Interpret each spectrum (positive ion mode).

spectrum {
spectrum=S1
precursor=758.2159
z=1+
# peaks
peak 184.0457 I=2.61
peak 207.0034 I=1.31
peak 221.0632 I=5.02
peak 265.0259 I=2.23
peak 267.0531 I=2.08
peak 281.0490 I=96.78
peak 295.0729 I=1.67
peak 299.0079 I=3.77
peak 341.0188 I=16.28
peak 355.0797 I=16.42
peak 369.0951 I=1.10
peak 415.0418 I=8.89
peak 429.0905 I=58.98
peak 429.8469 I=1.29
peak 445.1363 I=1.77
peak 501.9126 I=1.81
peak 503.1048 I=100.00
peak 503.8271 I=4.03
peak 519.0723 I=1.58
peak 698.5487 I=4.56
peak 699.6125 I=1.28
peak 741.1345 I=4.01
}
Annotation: Likely siloxane background ion. A better scan would help confirm this. Observed at 61.5 min.

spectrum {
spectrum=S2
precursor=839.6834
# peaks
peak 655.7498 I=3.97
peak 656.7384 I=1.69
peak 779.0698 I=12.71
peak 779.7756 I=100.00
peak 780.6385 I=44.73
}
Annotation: Tentative composition C47H95N2NaO6P+. The selected precursor is its M+2 isotope peak. Observed at 65.9 min.

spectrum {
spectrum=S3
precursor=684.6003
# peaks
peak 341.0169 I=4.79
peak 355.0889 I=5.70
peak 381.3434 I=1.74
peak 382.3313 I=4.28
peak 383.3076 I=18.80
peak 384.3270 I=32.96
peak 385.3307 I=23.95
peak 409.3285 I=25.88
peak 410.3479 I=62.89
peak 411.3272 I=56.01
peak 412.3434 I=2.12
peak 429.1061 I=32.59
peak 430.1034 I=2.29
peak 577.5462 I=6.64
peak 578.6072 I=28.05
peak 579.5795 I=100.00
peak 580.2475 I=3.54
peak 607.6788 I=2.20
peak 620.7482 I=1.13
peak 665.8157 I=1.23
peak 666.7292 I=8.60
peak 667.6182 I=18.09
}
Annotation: Likely siloxane background ion. A better scan would help confirm this. Observed at 63.5 min.

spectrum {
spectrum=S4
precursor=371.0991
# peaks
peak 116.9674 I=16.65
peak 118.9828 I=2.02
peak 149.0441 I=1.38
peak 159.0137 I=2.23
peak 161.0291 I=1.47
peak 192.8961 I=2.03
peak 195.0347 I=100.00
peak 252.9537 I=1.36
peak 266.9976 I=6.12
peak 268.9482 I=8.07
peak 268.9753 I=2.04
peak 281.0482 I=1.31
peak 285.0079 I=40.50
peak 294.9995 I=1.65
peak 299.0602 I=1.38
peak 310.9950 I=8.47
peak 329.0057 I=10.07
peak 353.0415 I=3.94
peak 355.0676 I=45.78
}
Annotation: Likely siloxane background ion. Observed at 62.1 min.

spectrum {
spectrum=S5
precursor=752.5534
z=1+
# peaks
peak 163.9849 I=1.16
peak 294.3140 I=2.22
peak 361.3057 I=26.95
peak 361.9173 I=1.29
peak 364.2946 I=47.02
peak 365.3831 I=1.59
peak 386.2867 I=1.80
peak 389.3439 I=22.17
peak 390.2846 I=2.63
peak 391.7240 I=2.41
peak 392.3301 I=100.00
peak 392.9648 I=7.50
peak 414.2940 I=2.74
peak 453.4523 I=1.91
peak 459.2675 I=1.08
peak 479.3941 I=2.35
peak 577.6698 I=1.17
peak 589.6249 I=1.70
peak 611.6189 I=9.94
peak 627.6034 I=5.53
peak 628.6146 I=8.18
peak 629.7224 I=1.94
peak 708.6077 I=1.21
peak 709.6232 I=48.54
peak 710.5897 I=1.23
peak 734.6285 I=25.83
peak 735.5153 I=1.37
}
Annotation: Tentative composition C43H79NO7P+. Likely class: Glycerophospholipids. Observed at 60.1 min.
Peak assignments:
364.2946 C19H43NO3P+
392.3301 C28H42N+

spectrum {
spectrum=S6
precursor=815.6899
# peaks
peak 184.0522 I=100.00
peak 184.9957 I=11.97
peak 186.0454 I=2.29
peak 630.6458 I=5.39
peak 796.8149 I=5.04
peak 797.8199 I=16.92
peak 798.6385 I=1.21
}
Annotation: A weak lead: SM 42:1;O2, C47H95N2O6P, [M+H]+. Observed at 64.4 min.
Peak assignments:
184.9957 C2H6N2O6P+

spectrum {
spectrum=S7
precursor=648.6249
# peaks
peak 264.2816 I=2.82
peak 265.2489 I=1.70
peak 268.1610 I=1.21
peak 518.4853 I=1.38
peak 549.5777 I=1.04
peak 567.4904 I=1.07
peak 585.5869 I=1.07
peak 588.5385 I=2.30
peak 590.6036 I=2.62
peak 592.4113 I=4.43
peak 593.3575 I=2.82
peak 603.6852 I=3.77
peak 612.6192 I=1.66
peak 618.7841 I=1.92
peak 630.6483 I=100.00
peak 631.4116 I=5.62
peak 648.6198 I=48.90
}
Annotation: The ion is C42H82NO3+. A better scan would help confirm this. Much of the strong signal is not assigned to this ion. Observed at 63.1 min.

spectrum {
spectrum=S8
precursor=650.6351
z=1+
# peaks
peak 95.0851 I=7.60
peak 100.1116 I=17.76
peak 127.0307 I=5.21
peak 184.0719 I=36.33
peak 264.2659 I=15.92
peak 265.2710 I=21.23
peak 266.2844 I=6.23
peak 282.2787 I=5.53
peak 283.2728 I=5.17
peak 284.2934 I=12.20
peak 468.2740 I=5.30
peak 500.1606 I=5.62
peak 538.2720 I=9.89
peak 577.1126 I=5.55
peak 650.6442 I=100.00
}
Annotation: By mass alone: 100.1116 C6H14N+, 95.0851 C7H11+. Observed at 62.0 min.

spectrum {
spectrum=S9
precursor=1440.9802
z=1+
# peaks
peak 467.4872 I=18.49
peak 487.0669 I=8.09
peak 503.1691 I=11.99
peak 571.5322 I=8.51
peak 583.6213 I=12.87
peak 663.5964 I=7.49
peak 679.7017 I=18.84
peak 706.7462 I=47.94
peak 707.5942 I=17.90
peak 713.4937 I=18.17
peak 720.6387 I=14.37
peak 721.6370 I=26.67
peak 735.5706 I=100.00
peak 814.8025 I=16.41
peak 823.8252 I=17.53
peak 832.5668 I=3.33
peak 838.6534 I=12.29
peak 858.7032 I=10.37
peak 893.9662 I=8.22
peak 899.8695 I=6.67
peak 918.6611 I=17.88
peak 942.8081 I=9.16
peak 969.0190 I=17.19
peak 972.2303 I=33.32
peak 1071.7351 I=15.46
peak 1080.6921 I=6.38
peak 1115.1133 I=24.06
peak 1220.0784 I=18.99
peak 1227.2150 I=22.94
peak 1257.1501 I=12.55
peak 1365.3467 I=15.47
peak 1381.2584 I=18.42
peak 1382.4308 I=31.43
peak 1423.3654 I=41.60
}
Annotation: Tentative composition C79H144NO17P2+. Much of the strong signal is not assigned to this ion. Observed at 62.5 min.

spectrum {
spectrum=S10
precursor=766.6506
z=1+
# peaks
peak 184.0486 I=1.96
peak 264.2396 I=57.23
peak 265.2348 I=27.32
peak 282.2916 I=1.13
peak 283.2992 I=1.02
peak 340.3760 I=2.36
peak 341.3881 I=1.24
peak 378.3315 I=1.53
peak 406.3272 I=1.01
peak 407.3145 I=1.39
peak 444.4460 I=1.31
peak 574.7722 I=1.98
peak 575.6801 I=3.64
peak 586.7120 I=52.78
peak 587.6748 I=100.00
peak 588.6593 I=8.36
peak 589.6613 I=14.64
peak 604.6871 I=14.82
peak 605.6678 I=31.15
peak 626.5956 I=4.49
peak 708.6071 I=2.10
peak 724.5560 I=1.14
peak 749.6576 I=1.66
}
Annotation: The ion is C46H88NO7+. A better scan would help confirm this. Much of the strong signal is not assigned to this ion. Observed at 59.3 min.

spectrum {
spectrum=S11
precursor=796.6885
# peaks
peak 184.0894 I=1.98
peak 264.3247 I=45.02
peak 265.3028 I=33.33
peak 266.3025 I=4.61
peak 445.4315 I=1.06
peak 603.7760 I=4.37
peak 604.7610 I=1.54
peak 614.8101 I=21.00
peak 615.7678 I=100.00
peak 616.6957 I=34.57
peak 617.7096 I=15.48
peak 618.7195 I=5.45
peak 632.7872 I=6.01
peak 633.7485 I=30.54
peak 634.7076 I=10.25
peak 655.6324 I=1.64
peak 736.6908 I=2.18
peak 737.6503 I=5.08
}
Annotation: Tentative composition C48H92NO7+. The selected precursor is its M+2 isotope peak. Observed at 61.9 min.

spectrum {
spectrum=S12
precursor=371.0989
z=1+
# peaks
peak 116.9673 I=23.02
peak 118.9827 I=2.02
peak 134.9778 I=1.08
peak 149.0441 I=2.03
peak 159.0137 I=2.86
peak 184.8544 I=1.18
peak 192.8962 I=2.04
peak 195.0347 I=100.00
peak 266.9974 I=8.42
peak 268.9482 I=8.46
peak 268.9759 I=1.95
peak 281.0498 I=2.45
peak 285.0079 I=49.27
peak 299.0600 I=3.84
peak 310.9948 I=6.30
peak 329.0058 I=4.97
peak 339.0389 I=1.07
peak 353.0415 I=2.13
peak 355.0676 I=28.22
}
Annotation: Likely siloxane background ion. Observed at 59.4 min.

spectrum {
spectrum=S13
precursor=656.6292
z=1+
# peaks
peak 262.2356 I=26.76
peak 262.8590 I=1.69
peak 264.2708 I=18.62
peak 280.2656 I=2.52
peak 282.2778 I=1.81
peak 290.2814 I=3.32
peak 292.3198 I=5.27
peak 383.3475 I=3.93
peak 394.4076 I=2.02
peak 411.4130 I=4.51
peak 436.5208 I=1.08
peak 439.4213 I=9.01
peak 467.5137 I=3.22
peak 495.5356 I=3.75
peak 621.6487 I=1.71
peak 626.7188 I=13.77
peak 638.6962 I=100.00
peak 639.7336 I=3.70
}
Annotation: The ion is C44H82NO2+. A better scan would help confirm this. Much of the strong signal is not assigned to this ion. Observed at 62.7 min.

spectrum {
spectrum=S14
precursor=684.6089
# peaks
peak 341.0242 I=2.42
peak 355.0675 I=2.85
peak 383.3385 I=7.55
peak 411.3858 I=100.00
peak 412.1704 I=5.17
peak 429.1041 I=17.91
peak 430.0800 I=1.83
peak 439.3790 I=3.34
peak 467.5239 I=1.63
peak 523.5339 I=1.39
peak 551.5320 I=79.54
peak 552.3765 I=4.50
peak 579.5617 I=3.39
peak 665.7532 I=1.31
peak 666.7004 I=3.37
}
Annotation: The ion is C41H82NO6+. A better scan would help confirm this. Observed at 65.0 min.

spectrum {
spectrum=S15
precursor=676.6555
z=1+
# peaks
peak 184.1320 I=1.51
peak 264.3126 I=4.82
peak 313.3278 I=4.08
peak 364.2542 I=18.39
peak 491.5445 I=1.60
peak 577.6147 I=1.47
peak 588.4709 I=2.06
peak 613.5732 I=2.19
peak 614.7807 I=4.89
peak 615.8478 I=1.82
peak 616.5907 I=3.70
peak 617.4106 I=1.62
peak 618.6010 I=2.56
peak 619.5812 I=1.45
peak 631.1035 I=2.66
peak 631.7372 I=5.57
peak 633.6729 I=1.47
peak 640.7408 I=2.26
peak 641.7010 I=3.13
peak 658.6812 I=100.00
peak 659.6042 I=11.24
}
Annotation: Tentative composition C44H86NO3+. A better scan would help confirm this. Observed at 64.4 min.

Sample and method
Species: Mus musculus
MS platform: LTQ Orbitrap Velos Pro
Preparation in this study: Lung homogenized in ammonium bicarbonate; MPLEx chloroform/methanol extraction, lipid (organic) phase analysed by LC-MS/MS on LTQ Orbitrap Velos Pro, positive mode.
Time: 7 days
Material: lung
Method: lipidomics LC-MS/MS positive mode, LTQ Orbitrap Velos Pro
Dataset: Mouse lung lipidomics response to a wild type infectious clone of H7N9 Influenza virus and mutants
